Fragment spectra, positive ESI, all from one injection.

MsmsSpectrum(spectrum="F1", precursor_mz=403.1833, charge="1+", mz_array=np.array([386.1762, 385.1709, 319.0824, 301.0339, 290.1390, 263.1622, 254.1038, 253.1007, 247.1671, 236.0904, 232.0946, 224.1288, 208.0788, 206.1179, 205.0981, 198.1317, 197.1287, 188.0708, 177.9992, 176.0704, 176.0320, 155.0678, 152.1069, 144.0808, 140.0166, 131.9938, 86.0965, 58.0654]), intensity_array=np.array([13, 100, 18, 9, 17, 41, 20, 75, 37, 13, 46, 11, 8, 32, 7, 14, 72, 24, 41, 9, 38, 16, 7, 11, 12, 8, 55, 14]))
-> Fragments with one fitting formula: 152.1069 C9H14NO+, 144.0808 C10H10N+, 86.0965 C5H12N+, 58.0654 C3H8N+. Possible markers: 86.0965 (leucine or isoleucine immonium). Observed at 3.8 min.

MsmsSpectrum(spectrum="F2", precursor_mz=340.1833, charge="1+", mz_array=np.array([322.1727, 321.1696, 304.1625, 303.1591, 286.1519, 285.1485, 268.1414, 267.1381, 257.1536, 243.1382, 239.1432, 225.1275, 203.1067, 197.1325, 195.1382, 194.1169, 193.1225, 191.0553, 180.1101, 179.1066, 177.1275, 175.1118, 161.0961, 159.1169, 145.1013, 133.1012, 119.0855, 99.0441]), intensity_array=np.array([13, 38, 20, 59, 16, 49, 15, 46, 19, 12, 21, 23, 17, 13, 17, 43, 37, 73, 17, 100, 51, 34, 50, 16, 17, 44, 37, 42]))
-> Fragments with one fitting formula: 159.1169 C12H15+, 145.1013 C11H13+, 133.1012 C10H13+, 119.0855 C9H11+, 99.0441 C5H7O2+. Observed at 3.8 min.

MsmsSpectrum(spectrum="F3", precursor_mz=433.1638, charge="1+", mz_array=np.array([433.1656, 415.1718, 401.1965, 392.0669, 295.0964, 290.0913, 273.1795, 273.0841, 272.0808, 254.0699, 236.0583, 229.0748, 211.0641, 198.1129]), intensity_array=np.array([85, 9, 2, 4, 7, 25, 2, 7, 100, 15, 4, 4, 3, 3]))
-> Candidate ion formulas, none certain: C18H29N2O8S+ (76% of fragment height). Observed at 3.9 min.

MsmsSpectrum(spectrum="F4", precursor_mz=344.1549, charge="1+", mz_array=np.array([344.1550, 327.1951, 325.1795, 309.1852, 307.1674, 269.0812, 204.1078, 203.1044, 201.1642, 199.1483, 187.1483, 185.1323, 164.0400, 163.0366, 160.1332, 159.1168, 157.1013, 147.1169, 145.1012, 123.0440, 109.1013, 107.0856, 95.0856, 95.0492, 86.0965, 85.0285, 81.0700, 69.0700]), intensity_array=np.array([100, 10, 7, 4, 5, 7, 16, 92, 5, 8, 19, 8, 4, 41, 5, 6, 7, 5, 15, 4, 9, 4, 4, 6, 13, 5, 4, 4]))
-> Fragments with one fitting formula: 109.1013 C8H13+, 95.0492 C6H7O+, 86.0965 C5H12N+, 85.0285 C4H5O2+. Observed at 3.9 min.

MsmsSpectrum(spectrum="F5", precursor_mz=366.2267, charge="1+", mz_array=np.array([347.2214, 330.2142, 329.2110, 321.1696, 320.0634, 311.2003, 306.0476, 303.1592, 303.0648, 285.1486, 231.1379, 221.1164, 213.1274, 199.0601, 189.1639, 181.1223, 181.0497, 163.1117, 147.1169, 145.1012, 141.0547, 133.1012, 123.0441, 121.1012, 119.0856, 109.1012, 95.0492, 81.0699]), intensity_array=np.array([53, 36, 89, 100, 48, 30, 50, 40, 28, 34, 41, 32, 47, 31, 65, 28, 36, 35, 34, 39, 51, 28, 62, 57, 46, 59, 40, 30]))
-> Best ion formula, uncertain: C20H32NO5+. (p = 0.77). Observed at 3.8 min.
Assigned peaks: m/z 81.0699 C6H9+ | m/z 95.0492 C6H7O+ | m/z 109.1012 C8H13+ | m/z 119.0856 C9H11+ | m/z 121.1012 C9H13+ | m/z 123.0441 C7H7O2+ | m/z 133.1012 C10H13+ | m/z 141.0547 C7H9O3+ | m/z 145.1012 C11H13+ | m/z 147.1169 C11H15+ | m/z 163.1117 C11H15O+ | m/z 181.0497 C9H9O4+ | m/z 181.1223 C11H17O2+ | m/z 189.1639 C14H21+ | m/z 199.0601 C9H11O5+ | m/z 221.1164 C13H17O3+ | m/z 231.1379 C15H19O2+ | m/z 285.1486 C18H21O3+ (loss of C2H11NO2) | m/z 303.1592 C18H23O4+ (loss of C2H9NO) | m/z 321.1696 C18H25O5+ (loss of C2H7N)

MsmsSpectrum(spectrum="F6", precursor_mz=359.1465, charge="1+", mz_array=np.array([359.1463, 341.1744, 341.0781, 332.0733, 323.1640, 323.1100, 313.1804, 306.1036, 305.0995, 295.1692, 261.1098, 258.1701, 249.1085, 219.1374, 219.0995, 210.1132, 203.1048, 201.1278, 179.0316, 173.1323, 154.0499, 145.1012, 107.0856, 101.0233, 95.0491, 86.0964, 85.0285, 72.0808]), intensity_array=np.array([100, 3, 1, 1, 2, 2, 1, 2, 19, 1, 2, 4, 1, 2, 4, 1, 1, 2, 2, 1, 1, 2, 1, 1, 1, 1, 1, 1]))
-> [M+Na]+ of C18H24O6; a weak lead is Dihydrotetrodecamycin, CC1OC(=O)C2=C1OC1C(O)C3(O)CCCCC3C(C)(C2=O)C1C or something close to it. (p = 0.51). Observed at 3.8 min.
Assigned peaks: m/z 85.0285 C4H5O2+ | m/z 95.0491 C6H7O+ | m/z 101.0233 C4H5O3+ | m/z 107.0856 C8H11+ | m/z 145.1012 C11H13+ | m/z 173.1323 C13H17+ | m/z 179.0316 C7H8NaO4+ | m/z 201.1278 C14H17O+ | m/z 203.1048 C11H16NaO2+ | m/z 219.0995 C11H16NaO3+ | m/z 219.1374 C14H19O2+ | m/z 261.1098 C13H18NaO4+ (loss of C5H6O2) | m/z 305.0995 C14H18NaO6+ (loss of C4H6) | m/z 359.1463 C18H24NaO6+ precursor
Possible structures for C18H24O6 [M+Na]+ (probability): Dihydrotetrodecamycin, CC1OC(=O)C2=C1OC1C(O)C3(O)CCCCC3C(C)(C2=O)C1C (0.27) | monocillin I, CC1CC2OC2C=CC=CC(=O)CC2CC(O)CC(O)C2C(=O)O1 (0.03) | CC1C2OC(=O)C3C(=O)C(C)(O)OC2C2CCCCC2C1(C)C3=O (0.03) | other (0.67)

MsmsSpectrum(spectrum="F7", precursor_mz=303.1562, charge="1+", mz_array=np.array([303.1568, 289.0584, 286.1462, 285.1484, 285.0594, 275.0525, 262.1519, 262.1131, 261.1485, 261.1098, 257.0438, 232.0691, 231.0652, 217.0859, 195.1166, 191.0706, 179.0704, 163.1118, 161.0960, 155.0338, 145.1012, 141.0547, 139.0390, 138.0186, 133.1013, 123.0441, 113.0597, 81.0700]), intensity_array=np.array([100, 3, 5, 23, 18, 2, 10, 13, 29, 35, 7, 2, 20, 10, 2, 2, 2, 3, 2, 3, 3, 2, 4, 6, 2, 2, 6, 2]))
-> Best ion formula, uncertain: C16H24NaO4+. This scan alone may not settle the call. Observed at 4.0 min.

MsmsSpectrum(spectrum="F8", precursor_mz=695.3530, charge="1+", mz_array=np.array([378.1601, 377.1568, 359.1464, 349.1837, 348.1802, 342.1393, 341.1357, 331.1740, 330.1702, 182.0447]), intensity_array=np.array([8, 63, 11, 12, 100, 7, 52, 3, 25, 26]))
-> Best ion formula, uncertain: C38H51N2O10+. (p = 0.53). Observed at 3.9 min.
Assigned peaks: m/z 182.0447 C8H8NO4+ | m/z 330.1702 C19H24NO4+ | m/z 348.1802 C19H26NO5+ | m/z 377.1568 C15H25N2O9+

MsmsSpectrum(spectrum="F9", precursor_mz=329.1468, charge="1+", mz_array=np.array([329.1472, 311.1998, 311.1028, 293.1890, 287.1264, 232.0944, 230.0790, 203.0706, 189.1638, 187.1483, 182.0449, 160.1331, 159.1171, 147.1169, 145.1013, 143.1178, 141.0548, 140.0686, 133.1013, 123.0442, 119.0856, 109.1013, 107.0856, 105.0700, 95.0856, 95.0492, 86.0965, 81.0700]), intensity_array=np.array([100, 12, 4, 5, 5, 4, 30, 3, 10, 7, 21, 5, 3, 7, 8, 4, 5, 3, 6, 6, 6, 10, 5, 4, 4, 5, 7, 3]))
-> [M+Na]+ of C16H22N2O4; probably acetyl-phenylalanylvaline, CC(=O)NC(Cc1ccccc1)C(=O)NC(C(=O)O)C(C)C or a near isomer. (p = 0.75). Observed at 3.9 min.
Assigned peaks: m/z 81.0700 C6H9+ | m/z 86.0965 C5H12N+ | m/z 95.0492 C6H7O+ | m/z 95.0856 C7H11+ | m/z 105.0700 C8H9+ | m/z 107.0856 C8H11+ | m/z 109.1013 C8H13+ | m/z 119.0856 C9H11+ | m/z 123.0442 C7H7O2+ | m/z 133.1013 C10H13+ | m/z 140.0686 C5H11NNaO2+ | m/z 141.0548 C7H9O3+ | m/z 143.1178 C7H15N2O+ | m/z 145.1013 C11H13+ | m/z 147.1169 C11H15+ | m/z 159.1171 C12H15+ | m/z 160.1331 C8H18NO2+ | m/z 182.0449 C8H8NO4+ | m/z 187.1483 C14H19+ | m/z 189.1638 C14H21+ | m/z 203.0706 C12H11O3+ | m/z 230.0790 C11H13NNaO3+ (loss of C5H9NO) | m/z 232.0944 C11H15NNaO3+ (loss of C5H7NO) | m/z 287.1264 C15H20NaO4+ (loss of CH2N2) | m/z 329.1472 C16H22N2NaO4+ precursor
Possible structures for C16H22N2O4 [M+Na]+ (probability): acetyl-phenylalanylvaline, CC(=O)NC(Cc1ccccc1)C(=O)NC(C(=O)O)C(C)C (0.26) | other (0.74)

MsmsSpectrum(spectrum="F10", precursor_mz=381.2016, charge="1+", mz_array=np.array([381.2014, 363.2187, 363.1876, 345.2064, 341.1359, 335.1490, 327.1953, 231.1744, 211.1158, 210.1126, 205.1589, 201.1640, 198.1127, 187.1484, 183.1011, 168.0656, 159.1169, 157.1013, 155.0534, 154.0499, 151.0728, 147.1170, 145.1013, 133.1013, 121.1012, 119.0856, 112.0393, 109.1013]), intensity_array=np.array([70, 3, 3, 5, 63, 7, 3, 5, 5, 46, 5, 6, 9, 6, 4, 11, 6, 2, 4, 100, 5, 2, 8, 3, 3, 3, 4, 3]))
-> Best ion formula, uncertain: C19H29N2O6+. This scan alone may not settle the call. (p = 0.71). Observed at 4.0 min.
Assigned peaks: m/z 112.0393 C5H6NO2+ | m/z 145.1013 C11H13+ | m/z 154.0499 C7H8NO3+ | m/z 159.1169 C12H15+ | m/z 168.0656 C8H10NO3+ | m/z 187.1484 C14H19+ | m/z 198.1127 C10H16NO3+ | m/z 201.1640 C15H21+ | m/z 205.1589 C14H21O+ | m/z 210.1126 C11H16NO3+ | m/z 231.1744 C16H23O+ | m/z 335.1490 C18H23O6+ (loss of CH6N2) | m/z 381.2014 C19H29N2O6+ precursor

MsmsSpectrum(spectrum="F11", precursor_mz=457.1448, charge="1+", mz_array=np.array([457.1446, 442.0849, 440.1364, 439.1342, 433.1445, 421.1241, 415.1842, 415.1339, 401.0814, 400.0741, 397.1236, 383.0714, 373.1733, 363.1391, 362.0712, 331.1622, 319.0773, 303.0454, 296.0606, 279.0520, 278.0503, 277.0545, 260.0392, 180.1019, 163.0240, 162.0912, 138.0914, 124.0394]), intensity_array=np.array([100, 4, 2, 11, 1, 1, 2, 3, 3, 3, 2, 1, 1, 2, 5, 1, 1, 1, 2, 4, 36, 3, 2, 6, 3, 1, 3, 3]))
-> Losses from the precursor: H2O to 439.1342. Fragments with one fitting formula: 138.0914 C8H12NO+, 124.0394 C6H6NO2+. Observed at 3.9 min.

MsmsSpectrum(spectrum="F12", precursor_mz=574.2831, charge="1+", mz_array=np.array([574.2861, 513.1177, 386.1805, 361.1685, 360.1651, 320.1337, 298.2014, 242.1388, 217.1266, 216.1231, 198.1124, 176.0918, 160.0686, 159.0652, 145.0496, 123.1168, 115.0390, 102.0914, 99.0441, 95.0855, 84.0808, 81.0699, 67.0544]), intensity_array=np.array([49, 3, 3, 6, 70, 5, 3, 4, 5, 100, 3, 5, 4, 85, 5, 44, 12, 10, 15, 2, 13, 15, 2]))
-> Best ion formula, uncertain: C27H44NO12+. (p = 0.78). Observed at 4.0 min.
Assigned peaks: m/z 81.0699 C6H9+ | m/z 84.0808 C5H10N+ | m/z 99.0441 C5H7O2+ | m/z 102.0914 C5H12NO+ | m/z 115.0390 C5H7O3+ | m/z 123.1168 C9H15+ | m/z 145.0496 C6H9O4+ | m/z 159.0652 C7H11O4+ | m/z 176.0918 C7H14NO4+ | m/z 216.1231 C10H18NO4+ | m/z 242.1388 C12H20NO4+ | m/z 320.1337 C13H22NO8+ | m/z 360.1651 C16H26NO8+ | m/z 574.2861 C27H44NO12+ precursor

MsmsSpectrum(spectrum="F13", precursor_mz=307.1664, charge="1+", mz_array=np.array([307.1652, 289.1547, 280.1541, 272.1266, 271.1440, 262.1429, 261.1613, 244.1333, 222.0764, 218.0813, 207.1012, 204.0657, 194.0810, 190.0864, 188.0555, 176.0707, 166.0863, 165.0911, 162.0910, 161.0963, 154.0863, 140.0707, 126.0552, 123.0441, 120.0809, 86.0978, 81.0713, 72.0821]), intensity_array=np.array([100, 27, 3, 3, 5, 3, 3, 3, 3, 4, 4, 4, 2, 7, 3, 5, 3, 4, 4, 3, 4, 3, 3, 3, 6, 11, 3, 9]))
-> Losses from the precursor: CH2O2 to 261.1613. Fragments with one fitting formula: 165.0911 C10H13O2+, 162.0910 C10H12NO+, 154.0863 C8H12NO2+, 140.0707 C7H10NO2+, 126.0552 C6H8NO2+, 123.0441 C7H7O2+, 120.0809 C8H10N+. Possible markers: 120.0809 (phenylalanine immonium). Observed at 3.9 min.

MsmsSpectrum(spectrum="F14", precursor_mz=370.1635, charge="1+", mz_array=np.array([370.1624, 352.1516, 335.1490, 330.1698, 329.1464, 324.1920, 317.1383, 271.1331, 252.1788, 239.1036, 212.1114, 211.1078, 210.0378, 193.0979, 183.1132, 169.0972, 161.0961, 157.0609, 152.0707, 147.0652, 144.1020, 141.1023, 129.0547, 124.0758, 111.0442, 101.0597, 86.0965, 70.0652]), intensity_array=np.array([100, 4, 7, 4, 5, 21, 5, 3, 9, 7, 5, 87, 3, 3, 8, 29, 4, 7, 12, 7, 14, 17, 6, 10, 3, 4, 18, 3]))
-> Best ion formula, uncertain: C19H25NNaO5+. This scan alone may not settle the call. Observed at 3.8 min.

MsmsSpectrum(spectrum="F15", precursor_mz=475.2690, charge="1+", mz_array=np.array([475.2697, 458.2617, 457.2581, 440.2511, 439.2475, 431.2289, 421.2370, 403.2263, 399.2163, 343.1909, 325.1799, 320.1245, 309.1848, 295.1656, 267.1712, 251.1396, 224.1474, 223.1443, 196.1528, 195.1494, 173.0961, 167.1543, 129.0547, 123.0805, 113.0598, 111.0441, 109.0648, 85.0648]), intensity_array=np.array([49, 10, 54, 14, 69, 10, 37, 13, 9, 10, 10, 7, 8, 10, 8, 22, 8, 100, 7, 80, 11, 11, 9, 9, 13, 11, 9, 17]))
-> The ion is C27H39O7+. Observed at 3.8 min.

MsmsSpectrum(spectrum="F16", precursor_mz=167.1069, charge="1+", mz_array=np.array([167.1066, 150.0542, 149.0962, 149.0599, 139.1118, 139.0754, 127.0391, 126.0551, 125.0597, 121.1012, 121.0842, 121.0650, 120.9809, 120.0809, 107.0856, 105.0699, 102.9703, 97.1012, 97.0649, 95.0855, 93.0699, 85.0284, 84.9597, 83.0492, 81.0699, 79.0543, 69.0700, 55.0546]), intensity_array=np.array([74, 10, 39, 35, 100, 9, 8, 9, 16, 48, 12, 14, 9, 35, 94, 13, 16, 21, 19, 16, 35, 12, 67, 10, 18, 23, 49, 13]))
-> Losses from the precursor: H2O to 149.0962, CO to 139.1118, CH2O2 to 121.1012, C2H4O2 to 107.0856. Fragments with one fitting formula: 149.0962 C10H13O+, 139.1118 C9H15O+, 139.0754 C8H11O2+, 125.0597 C7H9O2+, 121.1012 C9H13+, 121.0650 C8H9O+, 120.0809 C8H10N+, 107.0856 C8H11+, 105.0699 C8H9+, 97.1012 C7H13+, 97.0649 C6H9O+, 95.0855 C7H11+, 93.0699 C7H9+, 85.0284 C4H5O2+, 83.0492 C5H7O+, 81.0699 C6H9+, 79.0543 C6H7+, 69.0700 C5H9+, 55.0546 C4H7+. Possible markers: 120.0809 (phenylalanine immonium). Observed at 3.8 min.

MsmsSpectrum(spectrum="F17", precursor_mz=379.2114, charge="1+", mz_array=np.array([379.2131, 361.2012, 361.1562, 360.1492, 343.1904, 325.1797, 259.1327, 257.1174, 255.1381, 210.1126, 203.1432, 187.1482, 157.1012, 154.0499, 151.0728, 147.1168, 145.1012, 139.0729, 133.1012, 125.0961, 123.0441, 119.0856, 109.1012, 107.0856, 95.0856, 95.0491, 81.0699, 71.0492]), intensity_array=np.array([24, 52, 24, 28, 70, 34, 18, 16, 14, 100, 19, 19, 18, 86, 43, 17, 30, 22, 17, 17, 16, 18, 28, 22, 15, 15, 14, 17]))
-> Likely formula C21H30O6 ([M+H]+, ion C21H31O6+). (p = 0.78). Observed at 3.8 min.
Assigned peaks: m/z 71.0492 C4H7O+ | m/z 81.0699 C6H9+ | m/z 95.0491 C6H7O+ | m/z 95.0856 C7H11+ | m/z 107.0856 C8H11+ | m/z 109.1012 C8H13+ | m/z 119.0856 C9H11+ | m/z 123.0441 C7H7O2+ | m/z 125.0961 C8H13O+ | m/z 133.1012 C10H13+ | m/z 145.1012 C11H13+ | m/z 147.1168 C11H15+ | m/z 157.1012 C12H13+ | m/z 187.1482 C14H19+ | m/z 203.1432 C14H19O+ | m/z 259.1327 C16H19O3+ | m/z 325.1797 C21H25O3+ (loss of 3 H2O) | m/z 343.1904 C21H27O4+ (loss of 2 H2O) | m/z 361.2012 C21H29O5+ (loss of H2O) | m/z 379.2131 C21H31O6+ precursor

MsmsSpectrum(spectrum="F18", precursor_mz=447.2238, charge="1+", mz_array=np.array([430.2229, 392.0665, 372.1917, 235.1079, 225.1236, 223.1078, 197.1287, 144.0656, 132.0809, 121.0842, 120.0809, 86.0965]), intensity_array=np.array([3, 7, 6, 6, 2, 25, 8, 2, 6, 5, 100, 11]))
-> Likely formula C22H30N4O6 ([M+H]+, ion C22H31N4O6+). (p = 0.76). Observed at 3.9 min.
Assigned peaks: m/z 86.0965 C5H12N+ | m/z 120.0809 C8H10N+ | m/z 132.0809 C9H10N+ | m/z 197.1287 C10H17N2O2+ | m/z 223.1078 C11H15N2O3+ | m/z 235.1079 C12H15N2O3+ | m/z 372.1917 C20H26N3O4+ (loss of C2H5NO2)

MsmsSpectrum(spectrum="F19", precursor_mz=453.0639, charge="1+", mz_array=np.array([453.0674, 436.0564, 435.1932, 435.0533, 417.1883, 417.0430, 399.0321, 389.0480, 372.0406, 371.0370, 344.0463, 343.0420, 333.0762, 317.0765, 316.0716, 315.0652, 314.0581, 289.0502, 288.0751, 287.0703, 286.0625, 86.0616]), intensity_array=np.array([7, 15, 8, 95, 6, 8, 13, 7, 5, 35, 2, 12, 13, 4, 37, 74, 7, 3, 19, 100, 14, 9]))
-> Likely formula C23H16O8S ([M+H]+, ion C23H17O8S+). (p = 0.78). Observed at 3.9 min.
Assigned peaks: m/z 286.0625 C19H10O3+• | m/z 287.0703 C19H11O3+ | m/z 315.0652 C20H11O4+ | m/z 333.0762 C20H13O5+ | m/z 343.0420 C21H11O3S+ | m/z 389.0480 C22H13O5S+ (loss of CH2O2 + H2O) | m/z 417.0430 C23H13O6S+ (loss of 2 H2O) | m/z 435.0533 C23H15O7S+ (loss of H2O) | m/z 453.0674 C23H17O8S+ precursor

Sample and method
Organism: Alternaria
Mass spectrometer: Q Exactive
Study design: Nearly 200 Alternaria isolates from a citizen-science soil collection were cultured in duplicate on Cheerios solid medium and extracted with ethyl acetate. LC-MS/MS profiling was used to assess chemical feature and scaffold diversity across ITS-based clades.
Extract: ethyl acetate
Method: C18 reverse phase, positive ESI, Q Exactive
Material: fungal culture extract
Time: 3 weeks
Study: Chemical and Genetic Fungal Diversity
Repository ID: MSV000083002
